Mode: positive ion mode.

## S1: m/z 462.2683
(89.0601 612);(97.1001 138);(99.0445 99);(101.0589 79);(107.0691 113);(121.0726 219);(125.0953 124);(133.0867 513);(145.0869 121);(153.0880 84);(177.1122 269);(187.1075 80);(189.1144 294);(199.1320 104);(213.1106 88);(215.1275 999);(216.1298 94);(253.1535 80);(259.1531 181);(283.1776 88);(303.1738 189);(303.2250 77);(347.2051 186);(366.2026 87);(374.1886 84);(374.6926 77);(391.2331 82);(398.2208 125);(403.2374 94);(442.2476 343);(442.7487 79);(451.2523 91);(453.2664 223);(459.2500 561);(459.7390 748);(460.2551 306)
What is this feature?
Low-mass fragments fit 99.0445 C5H7O2+, 89.0601 C4H9O2+. Possible markers: 89.0601 (polyethylene glycol unit). Elutes at 228 s.

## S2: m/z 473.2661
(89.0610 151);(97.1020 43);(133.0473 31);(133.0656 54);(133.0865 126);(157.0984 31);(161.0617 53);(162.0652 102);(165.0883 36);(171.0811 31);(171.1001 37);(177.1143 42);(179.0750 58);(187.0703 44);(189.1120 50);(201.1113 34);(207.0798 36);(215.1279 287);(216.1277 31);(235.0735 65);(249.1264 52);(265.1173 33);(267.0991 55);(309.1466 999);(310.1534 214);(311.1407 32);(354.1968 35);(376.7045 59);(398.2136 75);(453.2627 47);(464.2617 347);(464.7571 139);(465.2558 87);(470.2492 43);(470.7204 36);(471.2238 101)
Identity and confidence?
Tentative composition C27H33N6O2+. Confidence 0.61. Elutes at 229 s.
Peak formulas, by exact mass: 97.1020 C7H13+; 133.0656 C9H9O+; 162.0652 C8H8N3O+; 215.1279 C12H15N4+; 249.1264 C18H17O+; 267.0991 C13H11N6O+; 310.1534 C18H20N3O2+ (loss of C9H13N3)

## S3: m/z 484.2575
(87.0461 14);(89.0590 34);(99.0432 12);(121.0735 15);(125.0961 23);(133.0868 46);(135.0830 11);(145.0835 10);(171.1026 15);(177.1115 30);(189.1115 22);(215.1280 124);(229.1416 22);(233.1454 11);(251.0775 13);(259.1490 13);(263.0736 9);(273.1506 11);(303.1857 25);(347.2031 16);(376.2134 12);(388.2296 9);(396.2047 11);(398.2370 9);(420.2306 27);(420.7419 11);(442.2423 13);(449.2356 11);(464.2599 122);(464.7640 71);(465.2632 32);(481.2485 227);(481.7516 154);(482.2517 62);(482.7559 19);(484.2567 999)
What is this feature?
Low-mass fragments fit 125.0961 C8H13O+, 89.0590 C4H9O2+. Elutes at 229 s.

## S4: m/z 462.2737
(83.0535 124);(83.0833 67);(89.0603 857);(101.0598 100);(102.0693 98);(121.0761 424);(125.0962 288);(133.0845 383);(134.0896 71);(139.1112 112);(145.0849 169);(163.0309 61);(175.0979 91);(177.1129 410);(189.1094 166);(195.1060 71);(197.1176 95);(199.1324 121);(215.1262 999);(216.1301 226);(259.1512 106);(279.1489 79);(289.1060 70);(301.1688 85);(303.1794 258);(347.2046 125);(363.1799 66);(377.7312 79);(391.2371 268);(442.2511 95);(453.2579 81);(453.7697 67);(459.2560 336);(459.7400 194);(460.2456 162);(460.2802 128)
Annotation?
Low-mass fragments fit 125.0962 C8H13O+, 121.0761 C7H9N2+, 101.0598 C5H9O2+, 89.0603 C4H9O2+. Possible markers: 89.0603 (polyethylene glycol unit). Elutes at 229 s.

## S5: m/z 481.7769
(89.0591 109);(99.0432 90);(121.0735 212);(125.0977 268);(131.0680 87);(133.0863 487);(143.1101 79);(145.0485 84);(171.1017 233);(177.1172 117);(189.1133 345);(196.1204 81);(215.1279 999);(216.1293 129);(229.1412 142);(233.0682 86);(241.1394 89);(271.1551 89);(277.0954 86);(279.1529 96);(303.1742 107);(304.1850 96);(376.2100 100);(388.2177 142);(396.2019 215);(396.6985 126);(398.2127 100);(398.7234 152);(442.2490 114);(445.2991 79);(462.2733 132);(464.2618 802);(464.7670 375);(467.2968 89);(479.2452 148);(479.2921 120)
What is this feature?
Low-mass fragments fit 171.1017 C9H15O3+, 133.0863 C6H13O3+, 89.0591 C4H9O2+. Possible markers: 133.0863 (polyethylene glycol unit). Elutes at 230 s.

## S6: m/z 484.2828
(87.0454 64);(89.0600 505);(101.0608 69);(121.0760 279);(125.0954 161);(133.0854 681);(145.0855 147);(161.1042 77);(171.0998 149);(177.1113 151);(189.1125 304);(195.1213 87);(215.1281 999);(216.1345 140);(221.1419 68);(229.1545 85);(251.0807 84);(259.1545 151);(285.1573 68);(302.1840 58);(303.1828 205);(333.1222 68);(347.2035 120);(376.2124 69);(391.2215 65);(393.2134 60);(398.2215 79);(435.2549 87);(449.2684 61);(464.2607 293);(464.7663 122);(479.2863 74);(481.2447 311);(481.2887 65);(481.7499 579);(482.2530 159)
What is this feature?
Low-mass fragments fit 145.0855 C7H13O3+, 121.0760 C7H9N2+, 89.0600 C4H9O2+. Possible markers: 89.0600 (polyethylene glycol unit). Elutes at 230 s.

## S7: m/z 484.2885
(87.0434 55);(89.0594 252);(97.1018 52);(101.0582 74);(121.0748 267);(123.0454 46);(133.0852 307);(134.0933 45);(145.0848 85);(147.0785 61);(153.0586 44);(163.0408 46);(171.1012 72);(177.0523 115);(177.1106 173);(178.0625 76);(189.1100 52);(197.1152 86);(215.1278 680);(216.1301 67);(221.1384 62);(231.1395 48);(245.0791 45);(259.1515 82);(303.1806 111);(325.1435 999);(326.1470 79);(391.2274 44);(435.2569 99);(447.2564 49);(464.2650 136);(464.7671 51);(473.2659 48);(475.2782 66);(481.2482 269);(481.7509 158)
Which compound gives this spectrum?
Tentative composition C25H42NO8+. This scan alone may not settle the call. Elutes at 231 s.

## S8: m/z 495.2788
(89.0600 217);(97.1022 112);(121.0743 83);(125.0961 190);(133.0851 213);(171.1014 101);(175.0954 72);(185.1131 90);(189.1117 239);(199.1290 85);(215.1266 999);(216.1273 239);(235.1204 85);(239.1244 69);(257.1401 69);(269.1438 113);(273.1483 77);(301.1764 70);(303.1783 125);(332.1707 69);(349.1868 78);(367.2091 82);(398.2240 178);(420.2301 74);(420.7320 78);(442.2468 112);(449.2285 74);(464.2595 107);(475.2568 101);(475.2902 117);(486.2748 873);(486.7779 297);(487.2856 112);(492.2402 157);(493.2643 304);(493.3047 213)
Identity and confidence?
Tentative composition C23H43O11+. This scan alone may not settle the call. Elutes at 231 s.

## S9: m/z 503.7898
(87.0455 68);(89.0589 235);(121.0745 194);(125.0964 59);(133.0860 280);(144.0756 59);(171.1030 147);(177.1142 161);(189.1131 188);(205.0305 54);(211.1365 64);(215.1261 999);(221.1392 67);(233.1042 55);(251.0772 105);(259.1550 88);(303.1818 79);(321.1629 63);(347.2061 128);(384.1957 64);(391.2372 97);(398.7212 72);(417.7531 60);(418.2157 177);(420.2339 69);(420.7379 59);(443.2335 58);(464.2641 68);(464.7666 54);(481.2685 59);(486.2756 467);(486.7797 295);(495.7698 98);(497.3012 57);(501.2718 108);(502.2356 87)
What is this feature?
Low-mass fragments fit 133.0860 C6H13O3+, 125.0964 C8H13O+, 89.0589 C4H9O2+. Possible markers: 133.0860 (polyethylene glycol unit), 89.0589 (polyethylene glycol unit). Elutes at 231 s.

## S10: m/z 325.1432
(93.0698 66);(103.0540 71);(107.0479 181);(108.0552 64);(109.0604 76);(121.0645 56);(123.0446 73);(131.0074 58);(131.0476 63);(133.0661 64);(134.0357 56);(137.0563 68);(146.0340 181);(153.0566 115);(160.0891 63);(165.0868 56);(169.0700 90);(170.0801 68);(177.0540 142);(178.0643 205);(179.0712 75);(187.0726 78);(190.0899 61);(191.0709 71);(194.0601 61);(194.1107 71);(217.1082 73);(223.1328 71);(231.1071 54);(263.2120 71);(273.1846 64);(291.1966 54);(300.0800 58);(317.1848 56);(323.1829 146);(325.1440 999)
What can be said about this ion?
Tentative composition C20H21O4+. This scan alone may not settle the call. Elutes at 232 s.

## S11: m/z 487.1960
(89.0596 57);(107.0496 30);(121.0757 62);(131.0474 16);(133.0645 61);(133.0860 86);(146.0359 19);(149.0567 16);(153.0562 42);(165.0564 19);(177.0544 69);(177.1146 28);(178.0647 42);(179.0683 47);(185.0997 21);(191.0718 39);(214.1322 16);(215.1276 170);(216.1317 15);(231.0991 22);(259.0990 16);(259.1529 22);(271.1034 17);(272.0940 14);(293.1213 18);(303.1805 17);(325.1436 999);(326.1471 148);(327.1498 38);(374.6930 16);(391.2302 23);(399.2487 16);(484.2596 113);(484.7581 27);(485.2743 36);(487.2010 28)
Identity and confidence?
Tentative composition C26H31O9+. This scan alone may not settle the call. Confidence 0.84. Elutes at 232 s.
Peak formulas, by exact mass: 89.0596 C4H9O2+; 133.0645 C9H9O+; 133.0860 C6H13O3+; 177.0544 C10H9O3+; 215.1276 C11H19O4+; 325.1436 C20H21O4+ (loss of C6H10O5); 487.2010 C26H31O9+ (precursor)

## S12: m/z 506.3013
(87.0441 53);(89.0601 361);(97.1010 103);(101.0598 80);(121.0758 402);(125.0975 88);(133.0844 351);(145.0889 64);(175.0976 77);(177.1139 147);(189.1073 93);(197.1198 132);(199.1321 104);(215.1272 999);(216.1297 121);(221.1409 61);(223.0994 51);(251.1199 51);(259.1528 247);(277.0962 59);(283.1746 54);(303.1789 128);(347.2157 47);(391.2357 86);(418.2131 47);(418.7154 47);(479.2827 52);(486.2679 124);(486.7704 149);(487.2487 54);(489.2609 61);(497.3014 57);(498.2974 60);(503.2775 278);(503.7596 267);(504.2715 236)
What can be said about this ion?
Low-mass fragments fit 121.0758 C7H9N2+, 101.0598 C5H9O2+, 97.1010 C7H13+, 89.0601 C4H9O2+, 87.0441 C4H7O2+. Possible markers: 89.0601 (polyethylene glycol unit). Elutes at 233 s.

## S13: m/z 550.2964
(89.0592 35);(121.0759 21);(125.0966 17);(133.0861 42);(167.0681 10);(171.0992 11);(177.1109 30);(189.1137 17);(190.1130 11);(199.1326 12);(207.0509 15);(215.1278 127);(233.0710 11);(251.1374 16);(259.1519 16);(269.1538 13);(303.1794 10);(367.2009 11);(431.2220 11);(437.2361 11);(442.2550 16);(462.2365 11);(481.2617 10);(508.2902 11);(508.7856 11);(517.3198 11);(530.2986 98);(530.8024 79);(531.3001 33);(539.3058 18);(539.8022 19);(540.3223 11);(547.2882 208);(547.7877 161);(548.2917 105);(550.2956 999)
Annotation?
Low-mass fragments fit 133.0861 C6H13O3+, 125.0966 C8H13O+, 121.0759 C7H9N2+, 89.0592 C4H9O2+. Possible markers: 133.0861 (polyethylene glycol unit), 89.0592 (polyethylene glycol unit). Elutes at 233 s.

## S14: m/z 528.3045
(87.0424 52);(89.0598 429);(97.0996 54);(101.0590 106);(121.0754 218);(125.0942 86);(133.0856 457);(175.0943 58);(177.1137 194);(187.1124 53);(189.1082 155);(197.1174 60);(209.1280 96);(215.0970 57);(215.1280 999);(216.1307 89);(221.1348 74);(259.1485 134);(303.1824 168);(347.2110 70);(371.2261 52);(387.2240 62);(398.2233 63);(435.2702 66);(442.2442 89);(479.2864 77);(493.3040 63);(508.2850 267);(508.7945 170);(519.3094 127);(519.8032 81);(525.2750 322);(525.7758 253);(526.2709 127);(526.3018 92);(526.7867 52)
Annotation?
Low-mass fragments fit 133.0856 C6H13O3+, 121.0754 C7H9N2+, 89.0598 C4H9O2+. Possible markers: 133.0856 (polyethylene glycol unit), 89.0598 (polyethylene glycol unit). Elutes at 234 s.

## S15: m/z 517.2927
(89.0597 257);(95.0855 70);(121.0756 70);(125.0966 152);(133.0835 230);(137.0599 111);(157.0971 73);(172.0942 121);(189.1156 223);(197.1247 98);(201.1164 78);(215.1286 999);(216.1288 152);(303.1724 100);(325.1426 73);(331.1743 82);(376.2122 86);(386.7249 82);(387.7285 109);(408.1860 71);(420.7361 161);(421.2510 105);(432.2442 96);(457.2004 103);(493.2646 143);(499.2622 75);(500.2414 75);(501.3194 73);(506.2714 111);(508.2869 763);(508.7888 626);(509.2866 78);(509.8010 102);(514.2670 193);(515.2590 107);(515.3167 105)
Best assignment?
Low-mass fragments fit 157.0971 C7H13N2O2+, 137.0599 C8H9O2+, 125.0966 C8H13O+, 121.0756 C7H9N2+, 95.0855 C7H11+, 89.0597 C4H9O2+. Possible markers: 89.0597 (polyethylene glycol unit). Elutes at 234 s.

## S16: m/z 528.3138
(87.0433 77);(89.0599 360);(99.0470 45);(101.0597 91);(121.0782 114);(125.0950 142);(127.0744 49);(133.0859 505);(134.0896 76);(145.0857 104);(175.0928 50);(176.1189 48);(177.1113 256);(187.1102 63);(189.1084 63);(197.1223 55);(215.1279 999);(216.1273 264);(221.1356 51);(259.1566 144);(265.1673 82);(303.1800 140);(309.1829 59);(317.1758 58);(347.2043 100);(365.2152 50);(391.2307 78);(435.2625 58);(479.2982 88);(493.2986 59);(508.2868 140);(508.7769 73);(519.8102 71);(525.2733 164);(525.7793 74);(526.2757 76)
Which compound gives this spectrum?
Low-mass fragments fit 145.0857 C7H13O3+, 133.0859 C6H13O3+, 101.0597 C5H9O2+, 89.0599 C4H9O2+, 87.0433 C4H7O2+. Possible markers: 133.0859 (polyethylene glycol unit), 89.0599 (polyethylene glycol unit). Elutes at 234 s.
